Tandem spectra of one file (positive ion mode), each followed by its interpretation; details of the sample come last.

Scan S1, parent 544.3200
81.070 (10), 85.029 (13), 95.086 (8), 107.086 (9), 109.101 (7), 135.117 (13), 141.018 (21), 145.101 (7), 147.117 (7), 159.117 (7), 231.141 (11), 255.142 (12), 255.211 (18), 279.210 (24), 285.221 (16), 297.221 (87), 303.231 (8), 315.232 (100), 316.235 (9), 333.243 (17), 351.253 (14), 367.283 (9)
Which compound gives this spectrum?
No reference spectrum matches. Ranked ion formulas (unconfirmed): C30H46N3O4S+ (score 0.12, explains 100%). Small ions: 159.117 C12H15+, 147.117 C11H15+, 145.101 C11H13+, 135.117 C10H15+, 109.101 C8H13+, 107.086 C8H11+, 95.086 C7H11+, 85.029 C4H5O2+, 81.070 C6H9+. Retention time: 216 s.

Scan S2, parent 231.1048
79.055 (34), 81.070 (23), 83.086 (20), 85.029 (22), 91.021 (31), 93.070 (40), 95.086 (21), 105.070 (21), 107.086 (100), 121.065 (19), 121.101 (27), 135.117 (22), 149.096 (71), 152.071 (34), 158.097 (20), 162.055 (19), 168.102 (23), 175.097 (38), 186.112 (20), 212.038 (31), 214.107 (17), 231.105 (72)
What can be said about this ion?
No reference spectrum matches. No formula scored well. Small ions: 135.117 C10H15+, 121.101 C9H13+, 107.086 C8H11+, 95.086 C7H11+, 93.070 C7H9+, 85.029 C4H5O2+, 83.086 C6H11+, 81.070 C6H9+, 79.055 C6H7+. Retention time: 108 s.

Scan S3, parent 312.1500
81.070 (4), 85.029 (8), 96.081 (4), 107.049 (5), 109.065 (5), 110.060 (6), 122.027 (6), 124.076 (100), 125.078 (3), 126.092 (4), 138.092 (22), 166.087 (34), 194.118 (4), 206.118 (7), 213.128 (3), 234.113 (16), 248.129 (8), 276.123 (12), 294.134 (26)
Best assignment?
Best ion formula, uncertain: C14H24NaO6+. What was isolated is the M+1 isotope of that ion. Retention time: 160 s.

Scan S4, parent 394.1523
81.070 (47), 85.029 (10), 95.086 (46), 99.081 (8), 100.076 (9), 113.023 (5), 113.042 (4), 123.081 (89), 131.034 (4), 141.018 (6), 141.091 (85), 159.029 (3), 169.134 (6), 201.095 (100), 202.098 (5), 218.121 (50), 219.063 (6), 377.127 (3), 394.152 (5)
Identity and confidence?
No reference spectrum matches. Ranked ion formulas (unconfirmed): C15H25N5NaO4S+ (score 0.11, explains 100%). Neutral losses: C6H8O6 to 218.121. Small ions: 169.134 C9H17N2O+, 123.081 C8H11O+, 100.076 C5H10NO+, 99.081 C6H11O+, 95.086 C7H11+, 85.029 C4H5O2+, 81.070 C6H9+. Retention time: 135 s.

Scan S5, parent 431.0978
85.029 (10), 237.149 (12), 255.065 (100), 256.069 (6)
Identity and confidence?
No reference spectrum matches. No formula scored well. Neutral losses: C6H8O6 to 255.065. Small ions: 85.029 C4H5O2+. Retention time: 134 s.

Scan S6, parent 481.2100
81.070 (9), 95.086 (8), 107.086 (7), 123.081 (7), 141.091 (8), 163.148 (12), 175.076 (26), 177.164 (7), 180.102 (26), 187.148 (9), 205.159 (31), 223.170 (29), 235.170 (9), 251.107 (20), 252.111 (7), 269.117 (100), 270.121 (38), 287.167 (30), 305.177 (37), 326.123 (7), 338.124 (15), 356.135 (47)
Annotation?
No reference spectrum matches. No formula scored well. Neutral losses: C6H8O6 to 305.177. Small ions: 163.148 C12H19+, 141.091 C8H13O2+, 107.086 C8H11+, 95.086 C7H11+, 81.070 C6H9+. Retention time: 177 s.

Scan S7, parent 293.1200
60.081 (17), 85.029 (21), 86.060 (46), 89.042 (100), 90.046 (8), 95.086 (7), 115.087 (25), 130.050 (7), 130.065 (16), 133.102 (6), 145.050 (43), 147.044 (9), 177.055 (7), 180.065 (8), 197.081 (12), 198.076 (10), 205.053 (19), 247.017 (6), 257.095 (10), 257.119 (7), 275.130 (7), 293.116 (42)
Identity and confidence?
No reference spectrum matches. No formula scored well. Small ions: 133.102 C10H13+, 95.086 C7H11+, 86.060 C4H8NO+, 85.029 C4H5O2+, 60.081 C3H10N+. Retention time: 120 s.

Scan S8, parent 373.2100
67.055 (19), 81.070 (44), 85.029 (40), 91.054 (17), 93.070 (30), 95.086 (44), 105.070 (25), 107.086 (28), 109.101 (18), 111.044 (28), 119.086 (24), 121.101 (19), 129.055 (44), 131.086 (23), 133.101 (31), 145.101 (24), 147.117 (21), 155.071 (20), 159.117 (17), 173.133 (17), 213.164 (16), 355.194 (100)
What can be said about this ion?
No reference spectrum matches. No formula scored well. Small ions: 173.133 C13H17+, 159.117 C12H15+, 155.071 C8H11O3+, 147.117 C11H15+, 145.101 C11H13+, 133.101 C10H13+, 131.086 C10H11+, 129.055 C6H9O3+, 121.101 C9H13+, 119.086 C9H11+, 111.044 C6H7O2+, 109.101 C8H13+, 107.086 C8H11+, 105.070 C8H9+, 95.086 C7H11+, 93.070 C7H9+, 91.054 C7H7+, 85.029 C4H5O2+, 81.070 C6H9+, 67.055 C5H7+. Retention time: 204 s.

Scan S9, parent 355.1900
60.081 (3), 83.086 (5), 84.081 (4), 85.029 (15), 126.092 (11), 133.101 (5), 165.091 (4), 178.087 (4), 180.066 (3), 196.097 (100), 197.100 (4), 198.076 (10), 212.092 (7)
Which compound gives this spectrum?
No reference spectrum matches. No formula scored well. Small ions: 126.092 C7H12NO+, 85.029 C4H5O2+, 83.086 C6H11+. Retention time: 157 s.

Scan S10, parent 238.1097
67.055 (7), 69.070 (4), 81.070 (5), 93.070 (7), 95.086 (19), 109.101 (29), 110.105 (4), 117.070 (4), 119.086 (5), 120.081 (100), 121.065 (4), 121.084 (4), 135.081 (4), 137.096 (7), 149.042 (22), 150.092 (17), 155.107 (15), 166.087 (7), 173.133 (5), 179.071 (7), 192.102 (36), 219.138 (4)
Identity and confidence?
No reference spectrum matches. No formula scored well. Small ions: 120.081 C8H10N+, 119.086 C9H11+, 109.101 C8H13+, 95.086 C7H11+, 93.070 C7H9+, 81.070 C6H9+, 67.055 C5H7+. Retention time: 146 s.

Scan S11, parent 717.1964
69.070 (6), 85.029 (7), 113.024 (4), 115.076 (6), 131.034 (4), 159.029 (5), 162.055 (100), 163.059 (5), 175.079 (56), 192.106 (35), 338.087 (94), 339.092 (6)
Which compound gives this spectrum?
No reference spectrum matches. No formula scored well. Small ions: 115.076 C6H11O2+, 85.029 C4H5O2+, 69.070 C5H9+. Retention time: 112 s.

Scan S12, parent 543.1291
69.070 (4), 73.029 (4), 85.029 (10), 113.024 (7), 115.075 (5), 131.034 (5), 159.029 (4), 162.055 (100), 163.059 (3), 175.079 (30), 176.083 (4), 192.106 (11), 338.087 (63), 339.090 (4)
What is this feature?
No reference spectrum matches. No formula scored well. Small ions: 113.024 C5H5O3+, 85.029 C4H5O2+. Retention time: 109 s.

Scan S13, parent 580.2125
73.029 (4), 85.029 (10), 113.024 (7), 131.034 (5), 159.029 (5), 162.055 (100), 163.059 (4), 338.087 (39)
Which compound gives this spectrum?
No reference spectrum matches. No formula scored well. Small ions: 113.024 C5H5O3+, 85.029 C4H5O2+. Retention time: 105 s.

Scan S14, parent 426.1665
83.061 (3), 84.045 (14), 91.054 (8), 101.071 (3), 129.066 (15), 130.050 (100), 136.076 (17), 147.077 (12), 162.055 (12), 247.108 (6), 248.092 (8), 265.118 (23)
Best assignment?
Best ion formula, uncertain: C17H29N3NaO6S+. Another ion of the same compound would help confirm this. Retention time: 95 s.
Fragment ions: 265.118: C13H17N2O4+ (C4H12NNaO2S lost) | 162.055: C9H8NO2+ | 147.077: C5H11N2O3+ | 136.076: C8H10NO+ | 130.050: C5H8NO3+ | 129.066: C5H9N2O2+ | 91.054: C7H7+ | 84.045: C4H6NO+

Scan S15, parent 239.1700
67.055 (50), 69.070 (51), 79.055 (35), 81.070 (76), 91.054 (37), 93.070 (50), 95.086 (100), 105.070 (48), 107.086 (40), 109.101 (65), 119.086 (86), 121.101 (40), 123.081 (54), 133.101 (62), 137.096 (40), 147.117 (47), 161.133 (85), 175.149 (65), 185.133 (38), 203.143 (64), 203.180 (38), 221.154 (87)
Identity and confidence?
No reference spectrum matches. No formula scored well. Retention time: 176 s.

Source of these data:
Organism or sample type: Homo sapiens
MS platform: Q Exactive
Method: C18 positive ESI, Q Exactive
Clinical group: healthy
Material: urine
Extract: methanol
Study: Amerindians UrbanizationGradient
Tags: feces, urine, skin, urban
MassIVE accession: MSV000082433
